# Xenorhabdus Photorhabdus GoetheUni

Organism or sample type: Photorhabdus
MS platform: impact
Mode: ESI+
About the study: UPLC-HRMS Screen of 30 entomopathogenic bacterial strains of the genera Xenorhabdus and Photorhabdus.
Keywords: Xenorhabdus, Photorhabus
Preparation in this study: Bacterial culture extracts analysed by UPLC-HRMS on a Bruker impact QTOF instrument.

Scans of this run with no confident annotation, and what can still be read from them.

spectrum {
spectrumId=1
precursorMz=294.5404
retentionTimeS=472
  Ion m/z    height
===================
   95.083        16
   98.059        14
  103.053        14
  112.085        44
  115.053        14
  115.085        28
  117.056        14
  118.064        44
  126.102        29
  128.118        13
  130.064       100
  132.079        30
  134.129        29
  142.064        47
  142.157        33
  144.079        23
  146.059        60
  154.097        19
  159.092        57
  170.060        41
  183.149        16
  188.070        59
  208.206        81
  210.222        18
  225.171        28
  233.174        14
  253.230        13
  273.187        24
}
Unknown.

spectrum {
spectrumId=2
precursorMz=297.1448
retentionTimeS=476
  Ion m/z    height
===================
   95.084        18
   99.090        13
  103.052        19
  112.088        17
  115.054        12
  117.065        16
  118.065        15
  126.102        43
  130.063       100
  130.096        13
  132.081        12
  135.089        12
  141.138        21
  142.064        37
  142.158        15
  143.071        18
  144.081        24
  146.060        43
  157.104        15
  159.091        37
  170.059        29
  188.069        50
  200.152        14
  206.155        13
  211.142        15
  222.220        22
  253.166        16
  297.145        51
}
Composition C17H22NaO3+; not identified further. Another ion of the same compound would help confirm this.

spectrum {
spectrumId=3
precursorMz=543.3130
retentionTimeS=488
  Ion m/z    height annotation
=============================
  101.057         3
  102.066        16 C3H8N3O+
  103.073         3
  109.074         4 C6H9N2+
  116.070         3 C5H10NO2+
  124.079        18
  128.070         3 C6H10NO2+
  131.068         3 C6H11O3+
  131.086         3 C10H11+
  133.085        28
  144.075         3
  146.091         6
  157.065         3
  166.088         3
  168.106         6
  177.112         8
  183.081         3
  191.129         4
  215.138         3
  253.163         3
  264.134         3
  281.149         5
  301.186         3
  345.216         3
  499.290         8
  500.301         3 C26H43N3NaO5+ (loss of HNCO)
  541.812         2
  543.315       100 C27H44N4NaO6+ (precursor)
}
Tentatively Glidobactin A, CCCCCCCC=CCCC(=O)N=C(C(=O)NC1CC(O)CCNC(=O)C=CC(C)NC1=O)C(C)O or a related isomer (C27H44N4O6, [M+Na]+). Another ion of the same compound would help confirm this. (p = 0.64)

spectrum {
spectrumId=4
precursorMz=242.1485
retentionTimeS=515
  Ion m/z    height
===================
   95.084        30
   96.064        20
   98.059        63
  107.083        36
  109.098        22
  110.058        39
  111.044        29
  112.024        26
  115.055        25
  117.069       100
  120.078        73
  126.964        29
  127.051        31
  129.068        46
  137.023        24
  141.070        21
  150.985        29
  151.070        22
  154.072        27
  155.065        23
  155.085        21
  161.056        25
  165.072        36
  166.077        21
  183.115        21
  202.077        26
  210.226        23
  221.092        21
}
Formula candidates: C11H20N3O3+, score 0.30.

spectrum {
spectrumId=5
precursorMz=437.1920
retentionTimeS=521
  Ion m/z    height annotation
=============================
   95.047         3
   95.084         4
  107.966         4
  116.069         5
  119.084         4  C9H11+
  129.068         2  C10H9+
  135.080         6 C9H11O+
  145.096        32
  157.062         3
  170.134         2
  175.149         3
  193.158        26 C13H21O+
  194.162         3
  228.160        18
  259.093         3
  259.166         3
  266.211         2
  273.195         3
  274.022         3
  294.207        15
  303.121        12 C17H19O5+
  304.122         4
  310.079         3
  368.945         3
  420.282         3
  421.292         4
  433.269         2
  437.193       100 C24H30NaO6+ (precursor)
}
Tentatively Dimethyldibenzylidene sorbitol, Cc1ccc(C2OC3COC(c4ccc(C)c(C)c4)OC3C(C(O)CO)O2)cc1C or a related isomer (C24H30O6, [M+Na]+). A better scan would help confirm this. (p = 0.53).
Ranked candidates for C24H30O6 [M+Na]+: Dimethyldibenzylidene sorbitol, Cc1ccc(C2OC3COC(c4ccc(C)c(C)c4)OC3C(C(O)CO)O2)cc1C (16%); CCc1ccc(C2OC3COC(c4ccc(CC)cc4)OC3C(C(O)CO)O2)cc1 (15%); Cc1cc(C)cc(C2OC3COC(c4cc(C)cc(C)c4)OC3C(C(O)CO)O2)c1 (3%); not listed (66%)

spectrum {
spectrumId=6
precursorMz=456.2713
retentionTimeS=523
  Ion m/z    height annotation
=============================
   97.099         4  C7H13+
   98.982        25  H4O4P+
  117.053       100 C5H9O3+
  118.055         4
  119.059         3
  121.101         3
  140.061         3
  155.010        61
  156.013         3
  173.023        16
  197.020        49
  198.051         5
  216.062        10
  223.205         7 C15H27O+
  240.063        10
  241.065         4
  266.249         5
  284.260         9
  297.243         7
  315.253        44 C18H35O4+
  316.254         9
  319.227        10
  377.208        17 C18H34O6P+ (loss of C2H9NO2)
  378.212         3
  408.255         5
  420.249        13 C20H39NO6P+ (loss of 2 H2O)
  454.256         4
  456.273         7 C20H43NO8P+ (precursor)
}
A weak lead: LPE 15:0;O, C20H42NO8P, [M+H]+. (p = 0.78)

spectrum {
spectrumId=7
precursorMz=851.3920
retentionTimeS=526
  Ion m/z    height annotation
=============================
  119.084        11  C9H11+
  135.079         3
  415.211         4
  437.193       100
  438.197        26
  439.199         4
}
Tentative composition C48H60NaO12+. (p = 0.79)

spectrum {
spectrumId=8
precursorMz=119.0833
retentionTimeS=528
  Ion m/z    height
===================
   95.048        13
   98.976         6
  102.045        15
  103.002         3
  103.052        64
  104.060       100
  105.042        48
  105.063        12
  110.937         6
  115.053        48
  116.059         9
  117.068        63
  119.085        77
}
Tentative composition C9H11+.

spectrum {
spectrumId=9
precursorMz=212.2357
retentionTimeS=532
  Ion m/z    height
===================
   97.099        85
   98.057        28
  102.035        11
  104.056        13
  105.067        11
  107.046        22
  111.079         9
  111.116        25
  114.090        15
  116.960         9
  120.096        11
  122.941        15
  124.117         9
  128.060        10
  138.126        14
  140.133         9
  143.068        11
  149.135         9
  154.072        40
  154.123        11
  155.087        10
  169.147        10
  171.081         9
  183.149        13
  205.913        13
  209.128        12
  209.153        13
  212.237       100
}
Tentative composition C14H30N+.

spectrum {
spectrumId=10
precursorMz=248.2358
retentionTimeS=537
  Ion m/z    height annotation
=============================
   95.048         5
   95.083        15  C7H11+
   98.058        13
   98.095         6 C6H12N+
  103.053        16   C8H7+
  105.034         5
  105.068       100   C8H9+
  106.069        14
  108.088         5
  110.069         5
  111.041        13
  117.972         5
  118.064         9
  119.084        13  C9H11+
  120.079        26 C8H10N+
  122.959         8
  124.989         5
  130.063         9
  133.101        10 C10H13+
  136.074         6
  136.086         5
  144.077         5
  147.115         5 C11H15+
  180.023         7
  230.193        14
  236.196         5
  245.131        10
  248.237        87 C17H30N+ (precursor)
}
Tentative composition C17H30N+. (p = 0.59)

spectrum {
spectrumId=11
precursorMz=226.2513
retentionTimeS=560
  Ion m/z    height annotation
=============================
   95.084        15  C7H11+
   97.062         8
   97.100       100  C7H13+
  100.932         5
  105.068         7
  109.105         7
  111.044         8
  111.116         7  C8H15+
  113.058        15
  116.970         6
  118.064        11
  121.063        12
  121.101         5
  128.938         8
  132.044         7
  133.063         6
  141.974         5
  144.986         5
  145.933         5
  151.977         6
  165.058         8
  165.969         5
  190.999        14
  207.034        11
  209.151        17
  210.156         5
  223.170         6
  226.253        91 C15H32N+ (precursor)
}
Tentative composition C15H32N+. (p = 0.61)

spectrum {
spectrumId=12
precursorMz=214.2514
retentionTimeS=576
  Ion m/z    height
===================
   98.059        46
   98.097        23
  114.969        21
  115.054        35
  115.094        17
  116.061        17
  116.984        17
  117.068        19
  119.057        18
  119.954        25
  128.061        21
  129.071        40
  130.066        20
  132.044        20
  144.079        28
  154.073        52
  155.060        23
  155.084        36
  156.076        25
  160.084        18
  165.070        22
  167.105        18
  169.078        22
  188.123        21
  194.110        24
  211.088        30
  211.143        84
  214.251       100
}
Tentative composition C14H32N+. A better scan would help confirm this. Some main peaks are unassigned, so the spectrum may be mixed.

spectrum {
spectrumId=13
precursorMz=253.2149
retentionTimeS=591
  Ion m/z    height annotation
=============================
   95.048         2  C6H7O+
   95.083         3  C7H11+
   97.025         1
   97.064         3  C6H9O+
  105.067         2   C8H9+
  107.047         3  C7H7O+
  107.082         2
  109.100         2  C8H13+
  111.043        14 C6H7O2+
  111.079         1 C7H11O+
  112.046         1
  113.058         7 C6H9O2+
  115.052         1
  117.069         3   C9H9+
  121.062         1
  121.100         1  C9H13+
  123.114         1  C9H15+
  125.058         1 C7H9O2+
  135.044         1
  209.155         2
  211.168         1 C13H23O2+ (loss of C3H6)
  212.084         2
  226.100         2
  227.106         2
  237.185        18 C15H25O2+ (loss of CH4)
  238.187         1
  251.200         5
  253.216       100 C16H29O2+ (precursor)
}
C16H29O2+; most likely C16H28O2 as [M+H]+. No structure assigned. (p = 0.85)

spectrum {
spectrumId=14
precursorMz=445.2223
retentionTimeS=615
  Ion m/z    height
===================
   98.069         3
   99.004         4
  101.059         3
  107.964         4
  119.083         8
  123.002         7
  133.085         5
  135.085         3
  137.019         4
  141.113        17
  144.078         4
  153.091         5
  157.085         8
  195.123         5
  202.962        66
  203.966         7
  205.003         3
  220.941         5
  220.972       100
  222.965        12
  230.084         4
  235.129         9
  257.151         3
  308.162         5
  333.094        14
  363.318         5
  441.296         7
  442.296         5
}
Tentative composition C20H38NaO7S+.

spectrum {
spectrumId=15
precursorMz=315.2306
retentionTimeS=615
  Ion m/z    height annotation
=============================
   95.084         3  C7H11+
   97.027         1 C5H5O2+
   97.064         1  C6H9O+
  105.068         3   C8H9+
  107.048         2  C7H7O+
  107.083         1  C8H11+
  109.063         2  C7H9O+
  109.100         2  C8H13+
  111.079         2 C7H11O+
  115.052         2   C9H7+
  117.069         8   C9H9+
  119.083         1  C9H11+
  125.059         3 C7H9O2+
  129.068         6  C10H9+
  131.084         8 C10H11+
  133.100         1 C10H13+
  143.084         4 C11H11+
  155.085         1 C12H11+
  157.099         1 C12H13+
  159.081        11 C11H11O+
  169.101         2 C13H13+
  183.115         1 C14H15+
  217.122         1 C14H17O2+ (loss of C7H14)
  243.137         1 C16H19O2+ (loss of C5H12)
  245.152         3 C16H21O2+ (loss of C5H10)
  273.186         1
  313.215         1
  315.231       100 C21H31O2+ (precursor)
}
C21H31O2+; most likely C21H30O2 as [M+H]+. No structure assigned. (p = 0.82)

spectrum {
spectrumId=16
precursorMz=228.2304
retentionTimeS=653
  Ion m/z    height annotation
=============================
  101.946         5
  102.090        35 C5H12NO+
  105.047         3
  105.067         4
  111.043         3
  111.116         3  C8H15+
  116.106         7 C6H14NO+
  117.067         3
  117.975         3
  118.969         4
  121.097         3
  126.971         3
  130.063         4
  130.120         5 C7H16NO+ (loss of C7H14)
  132.042         5
  147.060         4
  151.988         4
  153.125         3
  158.153         4 C9H20NO+ (loss of C5H10)
  172.170         3
  174.903         3
  179.062         4
  183.097         4
  195.124         3
  210.190         3
  211.031         4
  216.133         4
  228.231       100 C14H30NO+ (precursor)
}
Tentative composition C14H30NO+. (p = 0.59).
Ranked candidates for C14H29NO [M+H]+: Tetradecanamide, CCCCCCCCCCCCCC(N)=O (9%); CC(=O)NCCCCCCCCCC(C)C (in silico) (4%); not listed (87%)

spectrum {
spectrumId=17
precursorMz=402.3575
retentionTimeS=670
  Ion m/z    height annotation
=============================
  283.263       100 C18H35O2+
  284.266        21
  402.358        22 C23H48NO4+ (precursor)
}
Likely 2-hexadecanoyloxyethyl-bis(2-hydroxyethyl)-methylazanium, CCCCCCCCCCCCCCCC(=O)OCC[N+](C)(CCO)CCO or a close isomer (C23H48NO4, [M]+). (p = 0.70).
Ranked candidates: 2-hexadecanoyloxyethyl-bis(2-hydroxyethyl)-methylazanium, CCCCCCCCCCCCCCCC(=O)OCC[N+](C)(CCO)CCO as [M]+ (70%); 2-[2-[2-(methylamino)ethoxy]ethoxy]ethyl hexadecanoate, CCCCCCCCCCCCCCCC(=O)OCCOCCOCCNC as [M+H]+ (5%); not listed (25%)

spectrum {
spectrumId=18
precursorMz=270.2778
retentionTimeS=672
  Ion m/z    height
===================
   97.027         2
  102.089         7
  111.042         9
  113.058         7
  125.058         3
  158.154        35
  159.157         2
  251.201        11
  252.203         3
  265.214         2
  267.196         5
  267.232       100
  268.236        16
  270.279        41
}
Tentative composition C17H36NO+. Some main peaks are unassigned, so the spectrum may be mixed.

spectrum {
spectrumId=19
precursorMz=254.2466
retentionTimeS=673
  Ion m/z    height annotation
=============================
   95.083        29  C7H11+
   96.079        15 C6H10N+
   97.064        42  C6H9O+
   97.099       100  C7H13+
  100.074        40 C5H10NO+
  105.068        15   C8H9+
  107.084        87  C8H11+
  109.100        32  C8H13+
  111.080        21 C7H11O+
  111.116        23  C8H15+
  114.089        83 C6H12NO+
  117.067        42
  121.100        42  C9H13+
  128.106        22 C7H14NO+
  135.116        49 C10H15+
  138.137        16
  139.111        16 C9H15O+
  142.120        17 C8H16NO+
  142.158        15 C9H20N+
  149.131        15
  151.145        14 C11H19+
  153.128        18 C10H17O+
  156.135        22 C9H18NO+ (loss of C7H14)
  159.077        15
  177.163        16 C13H21+ (loss of C3H11NO)
  219.210        21 C16H27+ (loss of H2O + NH3)
  237.217        14 C16H29O+ (loss of NH3)
  254.246        18 C16H32NO+ (precursor)
}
A weak lead: FA 16:1 amide, C16H31NO, [M+H]+. (p = 0.59)
